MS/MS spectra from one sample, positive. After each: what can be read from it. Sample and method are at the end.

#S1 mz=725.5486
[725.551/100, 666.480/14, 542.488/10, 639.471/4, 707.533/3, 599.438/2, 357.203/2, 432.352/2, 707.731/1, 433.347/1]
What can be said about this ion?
Mass differences fit C3H9N to 666.480. Elutes at 8.9 min.

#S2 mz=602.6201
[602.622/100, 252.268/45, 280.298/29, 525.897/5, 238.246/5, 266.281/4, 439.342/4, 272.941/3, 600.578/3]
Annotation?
Tentative formulas, best first: C41H80NO+, score 0.46. Elutes at 8.9 min.

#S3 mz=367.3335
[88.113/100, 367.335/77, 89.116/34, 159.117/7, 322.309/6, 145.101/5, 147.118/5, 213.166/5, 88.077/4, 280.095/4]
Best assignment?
Small ions: 159.117 C12H15+, 145.101 C11H13+, 88.113 C5H14N+. Elutes at 9.0 min.

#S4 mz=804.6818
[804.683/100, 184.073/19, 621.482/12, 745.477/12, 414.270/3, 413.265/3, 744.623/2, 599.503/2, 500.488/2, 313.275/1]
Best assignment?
Ion C46H95NO7P+, likely [M+H]+ of C46H94NO7P; structure open. Likely class: Glycerophospholipids. Elutes at 9.1 min.
Peak formulas, by exact mass: m/z 184.073 C5H15NO4P+; m/z 313.275 C19H37O3+; m/z 413.265 C19H42O7P+; m/z 621.482 C34H70O7P+ loss of C12H25N; m/z 744.623 C43H87NO6P+ loss of C3H8O; m/z 804.683 precursor

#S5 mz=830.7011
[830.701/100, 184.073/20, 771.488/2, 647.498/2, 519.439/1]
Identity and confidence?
Probably PC O-40:1, C48H96NO7P, as [M+H]+. Elutes at 9.1 min.
Peak formulas, by exact mass: m/z 184.073 C5H15NO4P+; m/z 647.498 C36H72O7P+ loss of C12H25N; m/z 830.701 precursor

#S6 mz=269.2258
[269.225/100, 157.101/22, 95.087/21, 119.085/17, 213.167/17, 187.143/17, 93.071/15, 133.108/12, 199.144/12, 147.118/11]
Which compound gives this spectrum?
The ion is C20H29+. Elutes at 9.1 min.

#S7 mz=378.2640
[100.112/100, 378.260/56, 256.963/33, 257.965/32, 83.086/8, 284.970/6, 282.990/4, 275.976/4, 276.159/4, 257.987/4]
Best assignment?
Small ions: 100.112 C6H14N+, 83.086 C6H11+. Elutes at 9.1 min.

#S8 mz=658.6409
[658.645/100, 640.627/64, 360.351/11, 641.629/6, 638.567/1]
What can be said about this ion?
The ion is C42H85NNaO2+. This ion alone may not settle the call. Elutes at 9.3 min.

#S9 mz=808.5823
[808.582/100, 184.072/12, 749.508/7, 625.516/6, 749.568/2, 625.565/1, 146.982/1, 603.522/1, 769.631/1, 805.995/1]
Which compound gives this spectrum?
Tentative composition C44H84NNaO8P+. Likely class: Glycerophospholipids. Elutes at 9.6 min.
Peak formulas, by exact mass: m/z 146.982 C2H5NaO4P+; m/z 749.508 C41H75NaO8P+ loss of C3H9N; m/z 808.582 precursor

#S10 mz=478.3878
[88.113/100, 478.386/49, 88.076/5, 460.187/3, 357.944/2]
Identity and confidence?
Tentative composition C29H52NO4+. Likely class: Steroids and steroid derivatives. Elutes at 9.6 min.
Peak formulas, by exact mass: m/z 88.076 C4H10NO+; m/z 88.113 C5H14N+; m/z 478.386 precursor

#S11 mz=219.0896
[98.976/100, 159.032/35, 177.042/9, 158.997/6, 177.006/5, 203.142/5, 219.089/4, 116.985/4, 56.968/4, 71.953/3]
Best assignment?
Likely metal adduct ion. Elutes at 9.7 min.

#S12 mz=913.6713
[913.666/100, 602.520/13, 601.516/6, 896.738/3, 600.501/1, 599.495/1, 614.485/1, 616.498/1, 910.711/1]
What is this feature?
Tentative composition C57H94KO6+. Elutes at 9.7 min.
Peak formulas, by exact mass: m/z 599.495 C41H68K+; m/z 601.516 C39H69O4+; m/z 602.520 C41H71K+•; m/z 913.666 precursor

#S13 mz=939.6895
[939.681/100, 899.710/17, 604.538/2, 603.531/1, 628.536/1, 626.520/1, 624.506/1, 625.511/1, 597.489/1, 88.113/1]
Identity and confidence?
Tentative composition C59H96KO6+. Elutes at 9.9 min.
Peak formulas, by exact mass: m/z 603.531 C39H71O4+; m/z 625.511 C43H70K+; m/z 899.710 C59H95O6+ loss of HK; m/z 939.681 precursor

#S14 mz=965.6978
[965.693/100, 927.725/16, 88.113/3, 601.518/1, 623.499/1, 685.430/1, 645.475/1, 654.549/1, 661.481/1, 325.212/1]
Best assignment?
The ion is C61H98KO6+. This ion alone may not settle the call. Elutes at 10.0 min.

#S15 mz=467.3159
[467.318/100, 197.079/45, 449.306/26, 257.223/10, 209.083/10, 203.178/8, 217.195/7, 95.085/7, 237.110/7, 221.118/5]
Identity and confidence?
Tentative composition C30H43O4+. This scan alone may not settle the call. Elutes at 10.0 min.

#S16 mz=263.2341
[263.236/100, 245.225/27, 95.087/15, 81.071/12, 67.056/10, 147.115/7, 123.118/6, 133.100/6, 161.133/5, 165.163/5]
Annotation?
The ion is C18H31O+. Likely class: Fatty Acyls. Elutes at 10.2 min.
Peak formulas, by exact mass: m/z 95.087 C7H11+ loss of C11H20O; m/z 123.118 C9H15+ loss of C9H16O; m/z 161.133 C12H17+ loss of C6H14O; m/z 165.163 C12H21+ loss of C6H10O; m/z 245.225 C18H29+ loss of H2O; m/z 263.236 precursor

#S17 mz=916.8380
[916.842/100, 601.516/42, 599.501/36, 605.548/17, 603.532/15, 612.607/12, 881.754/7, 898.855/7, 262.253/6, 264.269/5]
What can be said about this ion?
Tentative composition C58H110NO6+. This scan alone may not settle the call. Elutes at 10.2 min.
Peak formulas, by exact mass: m/z 262.253 C18H32N+; m/z 264.269 C18H34N+; m/z 601.516 C39H69O4+; m/z 603.532 C39H71O4+; m/z 605.548 C39H73O4+; m/z 612.607 C42H78NO+; m/z 916.842 precursor

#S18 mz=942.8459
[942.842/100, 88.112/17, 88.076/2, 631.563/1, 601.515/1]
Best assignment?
Tentative composition C60H112NO6+. This scan alone may not settle the call. Elutes at 10.3 min.
Peak formulas, by exact mass: m/z 601.515 C39H69O4+; m/z 631.563 C41H75O4+; m/z 942.842 precursor

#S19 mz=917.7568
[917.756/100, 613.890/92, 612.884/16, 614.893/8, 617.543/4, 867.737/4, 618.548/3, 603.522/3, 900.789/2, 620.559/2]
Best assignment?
The ion is C58H102NaO6+. This ion alone may not settle the call. Elutes at 10.5 min.

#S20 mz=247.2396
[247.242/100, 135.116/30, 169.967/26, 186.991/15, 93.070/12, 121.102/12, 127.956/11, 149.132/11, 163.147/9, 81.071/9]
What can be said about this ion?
Small ions: 163.147 C12H19+. Elutes at 10.5 min.

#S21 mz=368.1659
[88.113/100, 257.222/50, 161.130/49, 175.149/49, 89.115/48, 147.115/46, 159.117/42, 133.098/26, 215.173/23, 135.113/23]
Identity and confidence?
Small ions: 159.117 C12H15+, 88.113 C5H14N+. Elutes at 10.6 min.

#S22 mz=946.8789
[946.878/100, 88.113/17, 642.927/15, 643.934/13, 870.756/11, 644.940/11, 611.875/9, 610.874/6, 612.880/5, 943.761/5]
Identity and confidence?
Tentative composition C60H116NO6+. This scan alone may not settle the call. Elutes at 10.7 min.

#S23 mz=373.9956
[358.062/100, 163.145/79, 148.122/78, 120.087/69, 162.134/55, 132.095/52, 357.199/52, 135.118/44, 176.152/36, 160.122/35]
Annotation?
No annotation. Elutes at 10.7 min.

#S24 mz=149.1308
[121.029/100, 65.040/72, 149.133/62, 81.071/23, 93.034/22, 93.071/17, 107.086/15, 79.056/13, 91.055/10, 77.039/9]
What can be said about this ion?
Not annotated. Elutes at 10.7 min.

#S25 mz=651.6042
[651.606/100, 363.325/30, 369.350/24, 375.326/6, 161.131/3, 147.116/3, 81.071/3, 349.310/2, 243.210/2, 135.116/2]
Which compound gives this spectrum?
Tentatively the lipid CE 18:1 (C45H78O2, [M+H]+). Elutes at 10.9 min.
Peak formulas, by exact mass: m/z 81.071 C6H9+; m/z 135.116 C10H15+; m/z 147.116 C11H15+; m/z 243.210 C18H27+; m/z 349.310 C23H41O2+; m/z 363.325 C24H43O2+; m/z 369.350 C27H45+; m/z 375.326 C25H43O2+; m/z 651.606 precursor

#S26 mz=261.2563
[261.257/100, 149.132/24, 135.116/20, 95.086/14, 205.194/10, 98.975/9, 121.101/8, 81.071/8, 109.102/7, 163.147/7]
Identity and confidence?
Tentative composition C19H33+. Elutes at 10.9 min.
Peak formulas, by exact mass: m/z 81.071 C6H9+ loss of C13H24; m/z 95.086 C7H11+ loss of C12H22; m/z 109.102 C8H13+ loss of C11H20; m/z 121.101 C9H13+ loss of C10H20; m/z 135.116 C10H15+ loss of C9H18; m/z 149.132 C11H17+ loss of C8H16; m/z 163.147 C12H19+ loss of C7H14; m/z 205.194 C15H25+ loss of C4H8; m/z 261.257 precursor

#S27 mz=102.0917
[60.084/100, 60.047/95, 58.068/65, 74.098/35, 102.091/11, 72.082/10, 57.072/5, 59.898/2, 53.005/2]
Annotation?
Tentative composition C5H12NO+. Some main peaks are unassigned, so the spectrum may be mixed. Elutes at 11.4 min.

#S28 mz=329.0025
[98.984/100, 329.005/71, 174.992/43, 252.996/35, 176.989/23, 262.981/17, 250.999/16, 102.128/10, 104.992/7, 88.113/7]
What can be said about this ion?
Small ions: 102.128 C6H16N+, 88.113 C5H14N+. Elutes at 11.8 min.

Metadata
Species: Homo sapiens
Preparation in this study: Serum lipid extraction.
Study design: Serum lipidomics of patients with secondary progressive multiple sclerosis (SPMS) compared with benign multiple sclerosis (BMS). The aim is to find lipid biomarkers that distinguish SPMS from BMS. Pooled plasma, lipid standards and experiment pool runs serve as controls.
Clinical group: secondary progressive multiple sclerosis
Material: serum
Method: LC-QTOF positive mode
Dataset: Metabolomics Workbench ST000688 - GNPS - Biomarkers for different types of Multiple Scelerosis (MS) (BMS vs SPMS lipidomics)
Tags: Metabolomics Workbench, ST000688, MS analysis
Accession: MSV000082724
